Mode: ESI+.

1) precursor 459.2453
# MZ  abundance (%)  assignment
57.070  3  C4H9+
71.086  3  C5H11+
83.085  2  C6H11+
85.101  2  C6H13+
86.095  2
109.101  2  C8H13+
146.982  46  C2H5NaO4P+
313.272  24  C19H37O3+
314.275  3
459.247  100  C21H41NaO7P+ precursor
Call: Ion formula probably C21H41NaO7P+. (p = 0.59). Elutes at 6.2 min.
Structure candidates for C21H41O7P [M+Na]+, most likely first: 12% CCCCCCCCCCCCCCCC(=O)OCC(O)COP1(=O)OCCO1 (in silico); 88% not listed

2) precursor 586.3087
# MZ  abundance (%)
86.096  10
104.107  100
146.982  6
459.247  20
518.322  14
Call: Small ions: 104.107 C5H14NO+, 86.096 C5H12N+. Elutes at 6.2 min.

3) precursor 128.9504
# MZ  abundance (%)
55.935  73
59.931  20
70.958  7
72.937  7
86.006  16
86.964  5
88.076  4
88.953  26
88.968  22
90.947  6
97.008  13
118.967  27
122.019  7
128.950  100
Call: Reads as inorganic or metal-containing ion. (p = 0.80). Elutes at 6.3 min.

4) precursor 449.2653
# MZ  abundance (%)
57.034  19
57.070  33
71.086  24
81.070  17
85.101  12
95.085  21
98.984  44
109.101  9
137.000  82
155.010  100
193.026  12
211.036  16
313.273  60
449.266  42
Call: Formula candidates: C22H42O7P+ 0.52. If right, neutral C22H41O7P, [M+H]+. If C22H42O7P+: peaks explained: 313.273 C19H37O3+, 211.036 C6H12O6P+, 193.026 C6H10O5P+, 155.010 C3H8O5P+, 137.000 C3H6O4P+, 109.101 C8H13+, 98.984 H4O4P+, 95.085 C7H11+, 85.101 C6H13+, 81.070 C6H9+, 71.086 C5H11+, 57.070 C4H9+, 57.034 C3H5O+. Elutes at 6.3 min.

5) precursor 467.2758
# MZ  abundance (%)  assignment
57.034  4  C3H5O+
57.070  24  C4H9+
71.086  22  C5H11+
81.070  9  C6H9+
83.085  11  C6H11+
85.101  12  C6H13+
95.085  14  C7H11+
98.984  16  H4O4P+
109.101  5  C8H13+
155.010  54  C3H8O5P+
313.273  100  C19H37O3+
314.275  9
449.266  9  C22H42O7P+ loss of H2O
Call: Ion formula probably C22H44O8P+. Class: Glycerophospholipids. (p = 0.68). Elutes at 6.3 min.

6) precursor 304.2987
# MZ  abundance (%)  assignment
58.066  12  C3H8N+
91.054  49  C7H7+
212.237  24  C14H30N+ loss of C7H8
304.299  100  C21H38N+ precursor
Call: Likely Benzododecinium, CCCCCCCCCCCC[N+](C)(C)Cc1ccccc1 or a close isomer (C21H38N, [M]+). (p = 0.76). Elutes at 6.3 min.
Structure candidates for C21H38N [M]+, most likely first: 76% Benzododecinium, CCCCCCCCCCCC[N+](C)(C)Cc1ccccc1; 24% not listed

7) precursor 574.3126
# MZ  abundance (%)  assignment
67.055  22  C5H7+
69.070  6  C5H9+
79.054  13  C6H7+
81.070  22  C6H9+
88.039  11  C3H6NO2+
91.054  15  C7H7+
93.070  17  C7H9+
95.085  19  C7H11+
105.070  4  C8H9+
107.086  6  C8H11+
109.101  5  C8H13+
121.101  11  C9H13+
389.305  100  C25H41O3+
390.307  4
Call: Tentatively the lipid LPS 22:4 (C28H48NO9P, [M+H]+). (p = 0.62). Elutes at 6.3 min.

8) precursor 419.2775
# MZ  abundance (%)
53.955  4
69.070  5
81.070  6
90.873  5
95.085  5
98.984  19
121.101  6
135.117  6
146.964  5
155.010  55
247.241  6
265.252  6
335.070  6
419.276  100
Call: Small ions: 135.117 C10H15+, 121.101 C9H13+, 95.085 C7H11+, 81.070 C6H9+, 69.070 C5H9+. Elutes at 6.3 min.

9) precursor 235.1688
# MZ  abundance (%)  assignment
57.070  17  C4H9+ (piece *C(C)(C)C)
179.106  22  C11H15O2+ (piece *c1cc(C=O)cc(C(C)(C)C)c1O)
211.941  1
235.169  100  C15H23O2+ precursor
Call: [M+H]+ of C15H22O2, probably 3,5-Ditert-butyl-4-hydroxybenzaldehyde, CC(C)(C)c1cc(C=O)cc(C(C)(C)C)c1O. (p = 0.88). Elutes at 6.3 min.
Structure candidates for C15H22O2 [M+H]+, most likely first: 88% 3,5-Ditert-butyl-4-hydroxybenzaldehyde, CC(C)(C)c1cc(C=O)cc(C(C)(C)C)c1O; 6% 3,5-Di-tert-butylsalicylaldehyde, CC(C)(C)c1cc(C=O)c(O)c(C(C)(C)C)c1; 6% not listed

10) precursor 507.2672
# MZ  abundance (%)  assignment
57.070  12  C4H9+
71.086  11  C5H11+
85.101  8  C6H13+
88.039  43
95.085  9  C7H11+
155.010  12
176.992  41  C3H7NaO5P+
195.003  100  C3H9NaO6P+
313.273  56  C19H37O3+
415.222  14  C19H37NaO6P+ loss of C3H8O3
489.256  4
507.268  55  C22H45NaO9P+ precursor
Call: Likely the lipid LPG 16:0 (C22H45O9P, [M+Na]+). (p = 0.75). Elutes at 6.3 min.

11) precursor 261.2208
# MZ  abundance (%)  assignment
57.070  44  C4H9+
81.070  50  C6H9+
93.070  32  C7H9+
95.086  28  C7H11+
109.101  24  C8H13+
121.101  40  C9H13+
131.085  31  C10H11+
135.116  25  C10H15+
149.132  34  C11H17+
172.952  26
173.132  28  C13H17+ loss of C5H12O
228.979  58
243.211  69  C18H27+ loss of H2O
261.221  100  C18H29O+ precursor
Call: Tentatively the lipid FA 18:3 (C18H30O2, [M+H-H2O]+). (p = 0.51). Elutes at 6.4 min.

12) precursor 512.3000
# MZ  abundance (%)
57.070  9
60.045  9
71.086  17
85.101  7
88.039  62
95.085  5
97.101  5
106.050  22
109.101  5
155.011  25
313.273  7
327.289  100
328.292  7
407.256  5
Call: Small ions: 109.101 C8H13+, 106.050 C3H8NO3+, 97.101 C7H13+, 95.085 C7H11+, 88.039 C3H6NO2+, 85.101 C6H13+, 71.086 C5H11+, 60.045 C2H6NO+. Elutes at 6.4 min.

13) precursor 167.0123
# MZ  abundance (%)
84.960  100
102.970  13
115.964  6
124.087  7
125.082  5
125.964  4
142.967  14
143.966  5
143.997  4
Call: Reads as inorganic or metal-containing ion. (p = 0.80). Elutes at 6.4 min.

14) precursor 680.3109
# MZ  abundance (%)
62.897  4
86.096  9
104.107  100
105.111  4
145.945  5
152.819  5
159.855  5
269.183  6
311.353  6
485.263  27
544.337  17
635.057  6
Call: Small ions: 104.107 C5H14NO+, 86.096 C5H12N+. Elutes at 6.4 min.

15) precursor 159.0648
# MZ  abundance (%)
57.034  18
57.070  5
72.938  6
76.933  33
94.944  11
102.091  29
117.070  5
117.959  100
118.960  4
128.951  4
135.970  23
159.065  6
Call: Ion formula probably C7H11O4+. A better scan would help confirm this. Some main peaks are unassigned, so the spectrum may be mixed. Elutes at 6.4 min.

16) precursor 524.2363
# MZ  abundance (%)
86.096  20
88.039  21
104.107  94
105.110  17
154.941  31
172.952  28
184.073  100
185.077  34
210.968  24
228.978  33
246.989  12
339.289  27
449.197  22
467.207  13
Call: Small ions: 104.107 C5H14NO+, 88.039 C3H6NO2+, 86.096 C5H12N+. Elutes at 6.4 min.

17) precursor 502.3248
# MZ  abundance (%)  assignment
86.096  21  C5H12N+
104.107  100  C5H14NO+
108.111  4
443.253  73  C21H41NaO6P+ loss of C3H9N
444.258  5
Call: Likely formula C24H50NO6P ([M+Na]+, ion C24H50NNaO6P+). Class: Glycerophospholipids. (p = 1.00). Elutes at 6.4 min.

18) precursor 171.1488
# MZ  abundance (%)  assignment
72.045  48  C3H6NO+ loss of C6H13N
72.937  3
83.085  11  C6H11+ loss of C3H8N2O
88.953  17
89.071  79  C3H9N2O+ loss of C6H10
89.940  8
107.950  4
125.961  3
130.966  18
148.977  45
171.149  100  C9H19N2O+ precursor
Call: Tentatively 3-Cyclohexyl-1,1-dimethylurea, CN(C)C(=O)NC1CCCCC1 (C9H18N2O, [M+H]+). (p = 0.59). Elutes at 6.4 min.
Structure candidates for C9H18N2O [M+H]+, most likely first: 59% 3-Cyclohexyl-1,1-dimethylurea, CN(C)C(=O)NC1CCCCC1; 41% not listed

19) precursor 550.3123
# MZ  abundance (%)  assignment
60.045  17  C2H6NO+
67.054  19  C5H7+
69.070  13  C5H9+
81.070  29  C6H9+
88.039  100  C3H6NO2+
95.085  25  C7H11+
98.984  20  H4O4P+
106.050  52  C3H8NO3+
109.101  14  C8H13+
155.010  43  C3H8O5P+
173.022  13  C3H10O6P+
184.073  37  C5H15NO4P+
291.266  19
365.305  92  C23H41O3+
Call: Tentatively the lipid LPS 20:2 (C26H48NO9P, [M+H]+). (p = 0.65). Elutes at 6.5 min.

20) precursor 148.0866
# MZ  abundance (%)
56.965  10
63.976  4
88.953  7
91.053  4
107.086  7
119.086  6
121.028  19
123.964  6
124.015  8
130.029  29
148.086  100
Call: The ion is C8H10N3+. A better scan would help confirm this. Elutes at 6.5 min.

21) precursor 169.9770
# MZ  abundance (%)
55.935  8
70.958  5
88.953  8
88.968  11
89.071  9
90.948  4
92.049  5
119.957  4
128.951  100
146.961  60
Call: Reads as inorganic or metal-containing ion. (p = 0.80). Elutes at 6.5 min.

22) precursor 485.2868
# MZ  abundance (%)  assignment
57.070  5  C4H9+
71.086  8  C5H11+
95.086  4  C7H11+
155.010  8  C3H8O5P+
176.992  18
195.004  5
276.338  4
313.273  100  C19H37O3+
314.277  8
443.253  49
Call: Tentatively the lipid LPG 16:0 (C22H45O9P, [M+H]+). (p = 0.50). Elutes at 6.5 min.

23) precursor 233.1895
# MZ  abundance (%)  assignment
57.070  4  C4H9+
84.960  7
144.966  1
180.956  1
210.950  1
212.921  2
217.158  12  C15H21O+ loss of CH4
233.190  100  C16H25O+ precursor
Call: Likely formula C16H24O ([M+H]+, ion C16H25O+). A better scan would help confirm this. (p = 0.79). Elutes at 6.6 min.
Structure candidates for C16H24O [M+H]+, most likely first: 15% 1-(3,5-ditert-butylphenyl)ethanone, CC(=O)c1cc(C(C)(C)C)cc(C(C)(C)C)c1; 85% not listed

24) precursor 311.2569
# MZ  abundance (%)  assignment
55.055  20  C4H7+
57.034  23  C3H5O+
57.070  18  C4H9+
67.054  22  C5H7+
69.070  45  C5H9+
81.070  35  C6H9+
83.086  42  C6H11+
93.070  14  C7H9+
95.085  31  C7H11+
97.101  22  C7H13+
121.101  26  C9H13+
123.117  14  C9H15+
135.117  19  C10H15+
311.257  100  C19H35O3+ precursor
Call: Tentatively the lipid MG 16:1 (C19H36O4, [M+H-H2O]+). (p = 0.53). Elutes at 6.6 min.

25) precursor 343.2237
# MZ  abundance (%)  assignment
57.034  27  C3H5O+
57.070  75  C4H9+
58.074  22
69.070  13  C5H9+
71.086  63  C5H11+
72.089  18
81.070  22  C6H9+
83.085  15  C6H11+
85.101  37  C6H13+
86.105  15
95.085  33  C7H11+
109.101  15  C8H13+
325.213  44  C20H30NaO2+ loss of H2O
343.224  100  C20H32NaO3+ precursor
Call: Ion formula probably C20H32NaO3+. A better scan would help confirm this. (p = 0.84). Elutes at 6.6 min.

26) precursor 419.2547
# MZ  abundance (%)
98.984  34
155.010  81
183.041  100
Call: Formula candidates: C21H40O6P+ 0.75; C26H36NaO3+ 0.17. If right, neutral C21H39O6P, [M+H]+. If C21H40O6P+: peaks explained: 183.041 C5H12O5P+, 155.010 C3H8O5P+, 98.984 H4O4P+. Elutes at 6.6 min.

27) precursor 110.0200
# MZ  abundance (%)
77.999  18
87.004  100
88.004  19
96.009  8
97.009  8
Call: Probably not a sample metabolite as such: magnesium adduct ion, MgC2H4N3O+. A better scan would help confirm this. (p = 0.89). Elutes at 6.6 min.

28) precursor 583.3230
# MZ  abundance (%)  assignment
57.070  19  C4H9+
71.086  19  C5H11+
81.070  9  C6H9+
83.085  5  C6H11+
85.101  8  C6H13+
95.086  12  C7H11+
97.101  4  C7H13+
98.984  33  H4O4P+
109.101  8  C8H13+
155.010  100  C3H8O5P+
317.063  8  C9H18O10P+
341.305  63  C21H41O3+
342.309  5
Call: Likely the lipid LPI 18:0 (C27H53O12P, [M+H-H2O]+). (p = 0.81). Elutes at 6.6 min.

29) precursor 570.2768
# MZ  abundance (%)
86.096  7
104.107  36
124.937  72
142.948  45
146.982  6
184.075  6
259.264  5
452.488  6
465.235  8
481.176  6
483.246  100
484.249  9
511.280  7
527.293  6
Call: Small ions: 104.107 C5H14NO+, 86.096 C5H12N+. Elutes at 6.6 min.

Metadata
Sample origin: Mus musculus
Acquired on: Q Exactive
Preparation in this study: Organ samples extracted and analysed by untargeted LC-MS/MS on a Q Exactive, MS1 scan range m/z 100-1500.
Material: lung
Sex: female
Study: ABX 3D Mouse Plates 22-28
Accession: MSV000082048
